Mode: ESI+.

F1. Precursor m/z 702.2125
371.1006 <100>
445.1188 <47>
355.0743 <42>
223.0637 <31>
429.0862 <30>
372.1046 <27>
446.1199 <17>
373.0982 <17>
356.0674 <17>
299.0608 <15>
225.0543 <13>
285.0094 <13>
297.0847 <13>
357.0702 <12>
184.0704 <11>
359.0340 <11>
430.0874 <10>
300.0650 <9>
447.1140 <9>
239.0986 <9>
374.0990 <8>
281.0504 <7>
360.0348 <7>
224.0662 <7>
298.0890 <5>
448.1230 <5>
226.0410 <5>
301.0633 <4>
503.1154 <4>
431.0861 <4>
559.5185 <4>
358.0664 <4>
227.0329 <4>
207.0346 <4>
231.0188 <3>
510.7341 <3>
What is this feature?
Reads as siloxane background ion. (p = 0.95). RT = 6.1 min

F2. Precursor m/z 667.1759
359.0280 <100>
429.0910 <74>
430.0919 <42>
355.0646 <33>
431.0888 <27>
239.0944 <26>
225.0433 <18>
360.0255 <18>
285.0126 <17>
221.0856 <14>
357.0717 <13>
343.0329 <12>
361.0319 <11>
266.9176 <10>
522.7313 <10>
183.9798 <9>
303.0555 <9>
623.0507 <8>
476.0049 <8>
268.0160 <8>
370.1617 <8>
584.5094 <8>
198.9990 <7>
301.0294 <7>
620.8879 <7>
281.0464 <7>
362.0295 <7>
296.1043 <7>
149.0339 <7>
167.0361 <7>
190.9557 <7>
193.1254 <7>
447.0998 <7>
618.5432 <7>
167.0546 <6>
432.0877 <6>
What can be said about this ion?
Reads as siloxane background ion. This scan alone may not settle the call. (p = 0.93). RT = 6.1 min

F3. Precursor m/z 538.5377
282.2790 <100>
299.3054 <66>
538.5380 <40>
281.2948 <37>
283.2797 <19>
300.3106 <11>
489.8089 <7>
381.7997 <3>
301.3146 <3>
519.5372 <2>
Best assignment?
[M+H]+ of C34H68N2O2; a weak lead is N-[2-(hexadecanoylamino)ethyl]hexadecanamide, CCCCCCCCCCCCCCCC(=O)NCCNC(=O)CCCCCCCCCCCCCCC or something close to it. Class: Fatty Acyls. What was isolated is the M+1 isotope of that ion. (p = 0.63). RT = 6.0 min

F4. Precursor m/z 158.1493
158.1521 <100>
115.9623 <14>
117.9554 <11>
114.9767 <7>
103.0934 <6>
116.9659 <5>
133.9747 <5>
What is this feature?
Reads as inorganic or metal-containing ion. This scan alone may not settle the call. (p = 0.62). RT = 6.7 min

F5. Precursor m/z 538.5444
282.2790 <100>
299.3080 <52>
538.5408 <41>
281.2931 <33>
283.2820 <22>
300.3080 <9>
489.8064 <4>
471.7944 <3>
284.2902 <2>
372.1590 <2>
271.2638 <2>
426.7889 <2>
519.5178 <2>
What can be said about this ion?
[M+H]+ of C34H68N2O2; a weak lead is N-[2-(hexadecanoylamino)ethyl]hexadecanamide, CCCCCCCCCCCCCCCC(=O)NCCNC(=O)CCCCCCCCCCCCCCC or something close to it. Class: Fatty Acyls. What was isolated is the M+1 isotope of that ion. (p = 0.57). RT = 6.0 min

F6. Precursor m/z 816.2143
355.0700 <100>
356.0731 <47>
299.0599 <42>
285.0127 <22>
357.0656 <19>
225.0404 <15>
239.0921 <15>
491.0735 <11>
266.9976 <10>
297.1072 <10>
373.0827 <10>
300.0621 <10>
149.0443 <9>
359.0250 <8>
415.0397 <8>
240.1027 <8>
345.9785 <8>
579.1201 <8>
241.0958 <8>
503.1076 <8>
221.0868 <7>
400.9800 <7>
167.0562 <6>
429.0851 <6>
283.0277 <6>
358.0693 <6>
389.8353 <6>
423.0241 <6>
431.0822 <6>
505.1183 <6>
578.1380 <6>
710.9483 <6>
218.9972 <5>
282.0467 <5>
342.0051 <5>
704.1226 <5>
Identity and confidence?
Reads as siloxane background ion. (p = 0.95). RT = 6.8 min

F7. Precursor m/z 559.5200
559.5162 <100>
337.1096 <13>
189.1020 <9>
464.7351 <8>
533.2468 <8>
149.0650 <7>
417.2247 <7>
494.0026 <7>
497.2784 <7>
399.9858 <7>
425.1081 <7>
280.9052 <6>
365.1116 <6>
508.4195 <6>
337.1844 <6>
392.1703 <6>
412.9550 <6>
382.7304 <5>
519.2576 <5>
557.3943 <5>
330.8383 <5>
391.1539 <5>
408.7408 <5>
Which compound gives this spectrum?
Tentative composition C34H68N2NaO2+. This ion alone may not settle the call. RT = 6.0 min

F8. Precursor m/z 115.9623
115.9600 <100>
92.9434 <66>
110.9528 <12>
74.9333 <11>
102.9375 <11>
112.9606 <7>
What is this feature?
Reads as inorganic or metal-containing ion. (p = 0.80). RT = 6.8 min

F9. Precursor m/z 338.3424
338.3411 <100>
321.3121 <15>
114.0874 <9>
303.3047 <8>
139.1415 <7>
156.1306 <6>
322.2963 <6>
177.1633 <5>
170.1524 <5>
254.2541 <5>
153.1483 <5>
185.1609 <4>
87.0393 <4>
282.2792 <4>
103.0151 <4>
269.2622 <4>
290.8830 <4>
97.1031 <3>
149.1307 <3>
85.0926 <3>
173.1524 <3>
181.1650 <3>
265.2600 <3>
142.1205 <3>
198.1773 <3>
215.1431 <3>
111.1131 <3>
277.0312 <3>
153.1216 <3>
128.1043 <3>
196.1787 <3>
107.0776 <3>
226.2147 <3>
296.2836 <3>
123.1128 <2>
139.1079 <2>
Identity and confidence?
Tentative composition C22H44NO+. RT = 5.9 min

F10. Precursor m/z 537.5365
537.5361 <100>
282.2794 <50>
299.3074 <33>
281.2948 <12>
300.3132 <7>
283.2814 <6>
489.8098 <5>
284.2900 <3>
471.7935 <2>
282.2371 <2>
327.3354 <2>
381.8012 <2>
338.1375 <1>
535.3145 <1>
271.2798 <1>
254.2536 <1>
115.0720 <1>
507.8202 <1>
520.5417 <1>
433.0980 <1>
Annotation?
[M+H]+ of C34H68N2O2; a weak lead is N-[2-(hexadecanoylamino)ethyl]hexadecanamide, CCCCCCCCCCCCCCCC(=O)NCCNC(=O)CCCCCCCCCCCCCCC or something close to it. Class: Fatty Acyls. (p = 0.65). RT = 6.0 min.
Candidates for C34H68N2O2 [M+H]+, with the chance of each: N-[2-(hexadecanoylamino)ethyl]hexadecanamide, CCCCCCCCCCCCCCCC(=O)NCCNC(=O)CCCCCCCCCCCCCCC (0.65) | something else (0.35)
Peak assignments: m/z 281.2948 C18H37N2+ | m/z 282.2794 C18H36NO+ | m/z 299.3074 C18H39N2O+ | m/z 537.5361 C34H69N2O2+ (precursor)

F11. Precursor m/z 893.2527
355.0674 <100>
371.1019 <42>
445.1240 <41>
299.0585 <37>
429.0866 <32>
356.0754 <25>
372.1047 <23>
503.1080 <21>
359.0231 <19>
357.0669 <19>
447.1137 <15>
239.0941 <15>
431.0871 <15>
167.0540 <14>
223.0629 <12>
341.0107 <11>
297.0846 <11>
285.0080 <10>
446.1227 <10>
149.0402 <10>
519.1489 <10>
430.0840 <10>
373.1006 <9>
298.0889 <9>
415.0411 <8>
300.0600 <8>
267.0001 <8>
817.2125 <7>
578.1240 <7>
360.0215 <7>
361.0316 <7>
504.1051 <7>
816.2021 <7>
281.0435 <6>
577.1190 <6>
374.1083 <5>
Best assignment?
Reads as siloxane background ion. This scan alone may not settle the call. (p = 0.93). RT = 6.8 min

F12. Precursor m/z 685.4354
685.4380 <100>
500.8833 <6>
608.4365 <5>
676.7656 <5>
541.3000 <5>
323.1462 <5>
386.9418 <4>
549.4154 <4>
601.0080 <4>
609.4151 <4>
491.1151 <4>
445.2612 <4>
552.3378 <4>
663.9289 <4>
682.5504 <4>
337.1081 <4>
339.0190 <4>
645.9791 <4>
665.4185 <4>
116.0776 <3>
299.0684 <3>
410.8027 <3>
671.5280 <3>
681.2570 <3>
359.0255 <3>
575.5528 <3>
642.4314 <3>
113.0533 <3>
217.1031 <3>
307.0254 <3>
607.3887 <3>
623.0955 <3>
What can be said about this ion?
Ion formula C42H63NaO4P+; adduct and structure open. This ion alone may not settle the call. RT = 6.3 min

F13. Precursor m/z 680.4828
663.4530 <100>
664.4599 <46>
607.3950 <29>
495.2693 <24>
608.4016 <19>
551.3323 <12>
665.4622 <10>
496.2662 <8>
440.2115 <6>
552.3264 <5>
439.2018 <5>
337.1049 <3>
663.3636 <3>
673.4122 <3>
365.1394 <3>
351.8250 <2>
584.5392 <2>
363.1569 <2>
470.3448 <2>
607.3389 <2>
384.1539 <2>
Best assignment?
Tentatively Tris(2,4-di-tert-butylphenyl)phosphate, CC(C)(C)c1ccc(OP(=O)(Oc2ccc(C(C)(C)C)cc2C(C)(C)C)Oc2ccc(C(C)(C)C)cc2C(C)(C)C)c(C(C)(C)C)c1 (C42H63O4P, [M+NH4]+). (p = 0.64). RT = 6.4 min.
Candidates for C42H63O4P [M+NH4]+, with the chance of each: Tris(2,4-di-tert-butylphenyl)phosphate, CC(C)(C)c1ccc(OP(=O)(Oc2ccc(C(C)(C)C)cc2C(C)(C)C)Oc2ccc(C(C)(C)C)cc2C(C)(C)C)c(C(C)(C)C)c1 (0.64) | something else (0.36)
Peak assignments: m/z 439.2018 C26H32O4P+ | m/z 552.3264 C33H47NO4P+ | m/z 663.4530 C42H64O4P+ (loss of NH3)

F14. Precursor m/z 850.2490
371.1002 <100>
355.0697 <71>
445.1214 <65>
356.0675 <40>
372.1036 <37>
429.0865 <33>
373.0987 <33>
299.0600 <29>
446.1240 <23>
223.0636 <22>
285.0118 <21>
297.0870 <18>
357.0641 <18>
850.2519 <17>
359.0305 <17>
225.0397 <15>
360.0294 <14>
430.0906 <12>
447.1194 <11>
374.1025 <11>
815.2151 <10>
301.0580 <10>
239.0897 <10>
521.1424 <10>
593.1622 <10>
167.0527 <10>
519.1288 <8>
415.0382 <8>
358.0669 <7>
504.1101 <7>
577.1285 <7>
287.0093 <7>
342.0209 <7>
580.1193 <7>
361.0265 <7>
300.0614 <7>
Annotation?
Reads as siloxane background ion. (p = 0.95). RT = 6.8 min

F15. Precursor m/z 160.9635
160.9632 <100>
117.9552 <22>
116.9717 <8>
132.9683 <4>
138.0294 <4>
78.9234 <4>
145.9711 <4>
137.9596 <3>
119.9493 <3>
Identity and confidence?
Reads as inorganic or metal-containing ion. This scan alone may not settle the call. (p = 0.73). RT = 6.5 min

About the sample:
Organism: Homo sapiens
Acquired on: maXis
Study design: Pilot drug metabolism study in healthy human volunteers who received drugs used for CYP phenotype measurement. Urine, fecal and skin samples were collected and analysed by LC-MS, with blood samples at timed points after dosing.
Run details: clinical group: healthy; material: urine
Dataset: DrugMetabolism
